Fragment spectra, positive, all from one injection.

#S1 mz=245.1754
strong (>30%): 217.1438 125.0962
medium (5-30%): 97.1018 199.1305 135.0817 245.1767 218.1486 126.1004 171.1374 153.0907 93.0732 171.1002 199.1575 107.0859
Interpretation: [M+H]+ of C13H24O4; a weak lead is Diethyl azelate, CCOC(=O)CCCCCCCC(=O)OCC or something close to it. A better scan would help confirm this. Estimated probability 0.53. Observed at 5.7 min.
Candidates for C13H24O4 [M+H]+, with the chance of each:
34% Diethyl azelate, CCOC(=O)CCCCCCCC(=O)OCC
7% diethyl 2,2-dipropylpropanedioate, CCCC(CCC)(C(=O)OCC)C(=O)OCC
59% other
Peak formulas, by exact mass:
97.1018 = C7H13+
107.0859 = C8H11+
125.0962 = C8H13O+
171.1374 = C10H19O2+ (C3H6O2 lost)
217.1438 = C11H21O4+ (C2H4 lost)
245.1767 = C13H25O4+ precursor

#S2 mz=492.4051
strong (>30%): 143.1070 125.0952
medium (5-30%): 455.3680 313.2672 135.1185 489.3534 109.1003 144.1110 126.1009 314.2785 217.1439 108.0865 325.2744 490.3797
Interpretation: Ion formula probably C30H54NO4+. Estimated probability 0.81. Observed at 7.9 min.
Peak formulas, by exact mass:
109.1003 = C8H13+
125.0952 = C8H13O+
143.1070 = C8H15O2+
217.1439 = C11H21O4+
325.2744 = C20H37O3+

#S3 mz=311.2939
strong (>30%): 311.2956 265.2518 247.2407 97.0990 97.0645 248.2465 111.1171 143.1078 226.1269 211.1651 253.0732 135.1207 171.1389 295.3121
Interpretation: Ion formula probably C20H39O2+. Some main peaks are unassigned, so the spectrum may be mixed. Observed at 7.7 min.

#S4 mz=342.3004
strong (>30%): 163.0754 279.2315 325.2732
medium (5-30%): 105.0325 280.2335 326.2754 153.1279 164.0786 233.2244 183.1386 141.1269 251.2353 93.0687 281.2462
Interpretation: C20H40NO3+; most likely C20H36O3 as [M+NH4]+. No structure assigned. Estimated probability 0.94. Observed at 7.6 min.
Peak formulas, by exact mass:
105.0325 = C7H5O+
141.1269 = C9H17O+
153.1279 = C10H17O+
183.1386 = C11H19O2+
279.2315 = C18H31O2+ (C2H9NO lost)
281.2462 = C18H33O2+ (C2H7NO lost)
325.2732 = C20H37O3+ (NH3 lost)

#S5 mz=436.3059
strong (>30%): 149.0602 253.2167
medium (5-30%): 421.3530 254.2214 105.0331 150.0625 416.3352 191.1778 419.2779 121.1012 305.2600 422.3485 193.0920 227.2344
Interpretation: Ion formula probably C25H42NO5+. Estimated probability 0.81. Observed at 8.0 min.
Peak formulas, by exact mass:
105.0331 = C7H5O+
121.1012 = C9H13+
149.0602 = C9H9O2+
253.2167 = C16H29O2+
419.2779 = C25H39O5+ (NH3 lost)

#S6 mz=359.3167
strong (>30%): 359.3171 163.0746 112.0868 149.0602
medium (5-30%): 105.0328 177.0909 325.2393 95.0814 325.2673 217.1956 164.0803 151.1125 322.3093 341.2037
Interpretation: By mass alone: 151.1125 C10H15O+. No formula scored well. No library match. Observed at 5.8 min.

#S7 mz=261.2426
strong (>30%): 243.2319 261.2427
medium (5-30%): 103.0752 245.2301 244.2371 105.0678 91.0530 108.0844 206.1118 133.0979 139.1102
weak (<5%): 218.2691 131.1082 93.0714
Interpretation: Ion formula probably C15H33O3+. This ion alone may not settle the call. Estimated probability 0.74. Observed at 7.4 min.
Peak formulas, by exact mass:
103.0752 = C5H11O2+
243.2319 = C15H31O2+ (H2O lost)
261.2427 = C15H33O3+ precursor

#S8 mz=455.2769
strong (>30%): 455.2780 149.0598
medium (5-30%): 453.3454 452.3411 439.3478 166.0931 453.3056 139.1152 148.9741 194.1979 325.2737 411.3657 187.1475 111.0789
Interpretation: Ion formula probably C26H40NaO5+. This ion alone may not settle the call. Observed at 8.2 min.

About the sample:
Source: Homo sapiens
Acquired on: maXis
Study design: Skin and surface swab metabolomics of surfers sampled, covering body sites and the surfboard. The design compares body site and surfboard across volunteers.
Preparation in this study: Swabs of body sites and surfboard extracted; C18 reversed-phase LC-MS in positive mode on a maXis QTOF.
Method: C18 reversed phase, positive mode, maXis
Material: skin swab: Ear
Dataset: Surferbiome Ireland
Repository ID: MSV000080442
